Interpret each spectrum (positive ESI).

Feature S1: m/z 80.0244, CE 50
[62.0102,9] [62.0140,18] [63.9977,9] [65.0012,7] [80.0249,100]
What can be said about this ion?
The ion is C2H7OS+. What was isolated is the M+1 isotope of that ion. Eluted at 2.0 min.

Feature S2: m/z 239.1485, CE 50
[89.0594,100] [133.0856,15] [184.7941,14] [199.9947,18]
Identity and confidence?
Tentatively pentaethylene glycol, OCCOCCOCCOCCOCCO (C10H22O6, [M+H]+). Eluted at 2.1 min.
Assigned peaks: 133.0856 C6H13O3+ (loss of C4H10O3); 89.0594 C4H9O2+ (loss of C6H14O4)
Ranked candidates for C10H22O6 [M+H]+: pentaethylene glycol, OCCOCCOCCOCCOCCO, p=0.59; not listed, p=0.41

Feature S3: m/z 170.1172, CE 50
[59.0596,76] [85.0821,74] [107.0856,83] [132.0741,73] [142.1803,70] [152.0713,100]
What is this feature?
The ion is C9H16NO2+. This scan alone may not settle the call. Some main peaks are unassigned, so the spectrum may be mixed. The spectrum may be mixed. Eluted at 2.0 min.

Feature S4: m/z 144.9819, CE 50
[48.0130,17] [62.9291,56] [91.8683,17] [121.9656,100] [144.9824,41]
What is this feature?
Reads as inorganic or metal-containing ion. Eluted at 2.0 min.

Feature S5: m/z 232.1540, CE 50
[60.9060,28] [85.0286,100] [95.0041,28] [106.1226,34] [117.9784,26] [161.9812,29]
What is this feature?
Ion formula probably C11H22NO4+. Some main peaks are unassigned, so the spectrum may be mixed. Eluted at 2.0 min.

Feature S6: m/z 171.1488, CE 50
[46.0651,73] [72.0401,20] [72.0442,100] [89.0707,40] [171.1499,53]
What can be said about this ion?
C9H19N2O+; most likely C9H18N2O as [M+H]+. No structure assigned. Eluted at 2.1 min.
Assigned peaks: 171.1499 C9H19N2O+ precursor; 89.0707 C3H9N2O+ (loss of C6H10); 72.0442 C3H6NO+ (loss of C6H13N); 46.0651 C2H8N+ (loss of C7H11NO)
Ranked candidates for C9H18N2O [M+H]+: 3-Cyclohexyl-1,1-dimethylurea, CN(C)C(=O)NC1CCCCC1, p=0.12; not listed, p=0.88

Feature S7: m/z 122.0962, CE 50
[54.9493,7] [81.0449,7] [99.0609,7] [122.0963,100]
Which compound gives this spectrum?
Ion formula probably C8H12N+. Eluted at 2.1 min.

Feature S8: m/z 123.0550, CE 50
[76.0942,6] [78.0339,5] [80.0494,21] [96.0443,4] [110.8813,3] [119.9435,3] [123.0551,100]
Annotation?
Tentatively Nicotinamide, NC(=O)c1cccnc1 or a related isomer (C6H6N2O, [M+H]+). Class: Pyridines and derivatives. Eluted at 2.0 min.
Assigned peaks: 123.0551 C6H7N2O+ precursor; 96.0443 C5H6NO+ (loss of HCN); 80.0494 C5H6N+ (loss of HNCO); 78.0339 C5H4N+ (loss of CH3NO)
Ranked candidates for C6H6N2O [M+H]+: Nicotinamide, NC(=O)c1cccnc1, p=0.45; not listed, p=0.55

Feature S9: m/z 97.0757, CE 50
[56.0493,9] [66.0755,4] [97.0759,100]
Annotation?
The ion is C5H9N2+. This scan alone may not settle the call. Eluted at 2.1 min.
Assigned peaks: 97.0759 C5H9N2+ precursor; 56.0493 C3H6N+ (loss of C2H3N)

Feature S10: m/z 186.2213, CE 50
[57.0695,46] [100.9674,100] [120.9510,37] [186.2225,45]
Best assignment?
Ion formula probably C12H28N+. Some main peaks are unassigned, so the spectrum may be mixed. The spectrum may be mixed. Eluted at 2.0 min.

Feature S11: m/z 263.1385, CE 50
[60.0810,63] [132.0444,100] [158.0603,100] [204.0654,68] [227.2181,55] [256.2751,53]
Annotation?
Ion formula probably C14H19N2O3+. Eluted at 2.1 min.
Assigned peaks: 204.0654 C11H10NO3+ (loss of C3H9N); 158.0603 C10H8NO+ (loss of C4H11NO2); 132.0444 C8H6NO+ (loss of C6H13NO2); 60.0810 C3H10N+
Ranked candidates for C14H18N2O3 [M+H]+: C[N+](C)(C)C(Cc1c[nH]c2ccc(O)cc12)C(=O)[O-], p=0.13; not listed, p=0.87

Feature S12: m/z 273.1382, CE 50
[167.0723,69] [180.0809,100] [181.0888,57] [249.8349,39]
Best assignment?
Ion formula probably C19H17N2+. Eluted at 2.1 min.
Assigned peaks: 181.0888 C13H11N+•; 180.0809 C13H10N+ (loss of C6H7N); 167.0723 C12H9N+•

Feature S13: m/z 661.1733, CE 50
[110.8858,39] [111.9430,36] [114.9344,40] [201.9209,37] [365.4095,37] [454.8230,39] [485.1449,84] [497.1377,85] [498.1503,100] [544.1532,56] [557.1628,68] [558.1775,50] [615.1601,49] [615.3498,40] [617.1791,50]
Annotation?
Ion formula probably C29H34NaO16+. This scan alone may not settle the call. Eluted at 2.0 min.

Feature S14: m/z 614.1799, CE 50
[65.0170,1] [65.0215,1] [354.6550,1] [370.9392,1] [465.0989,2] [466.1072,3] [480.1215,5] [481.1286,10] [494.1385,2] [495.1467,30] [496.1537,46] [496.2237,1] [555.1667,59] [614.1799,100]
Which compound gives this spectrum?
Candidate ion formulas, none certain: C37H28NO8+ (84% of fragment height). Eluted at 2.1 min.

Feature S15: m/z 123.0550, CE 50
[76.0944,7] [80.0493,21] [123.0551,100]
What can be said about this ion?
C6H7N2O+; most likely C6H6N2O as [M+H]+. No structure assigned. This scan alone may not settle the call. Eluted at 2.1 min.
Assigned peaks: 123.0551 C6H7N2O+ precursor; 80.0493 C5H6N+ (loss of HNCO)
Ranked candidates for C6H6N2O [M+H]+: Nicotinamide, NC(=O)c1cccnc1, p=0.39; Isonicotinamide, NC(=O)c1ccncc1, p=0.10; 4H-pyrrolo[1,2-e][1,2,5]oxadiazine, C1=NOc2cccn2C1, p=0.05; not listed, p=0.46

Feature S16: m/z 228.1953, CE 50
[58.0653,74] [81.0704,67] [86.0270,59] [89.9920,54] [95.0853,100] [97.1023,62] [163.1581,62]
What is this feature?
The ion is C13H26NO2+. Eluted at 2.1 min.
Assigned peaks: 95.0853 C7H11+ (loss of C6H15NO2); 81.0704 C6H9+ (loss of C7H17NO2); 58.0653 C3H8N+ (loss of C10H18O2)
Ranked candidates for C13H22O2 [M+NH4]+: Neryl propionate, CCC(=O)OCC=C(C)CCC=C(C)C, p=0.20; not listed, p=0.80

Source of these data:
Instrument: Thermo Orbitrap Exploris 240
Run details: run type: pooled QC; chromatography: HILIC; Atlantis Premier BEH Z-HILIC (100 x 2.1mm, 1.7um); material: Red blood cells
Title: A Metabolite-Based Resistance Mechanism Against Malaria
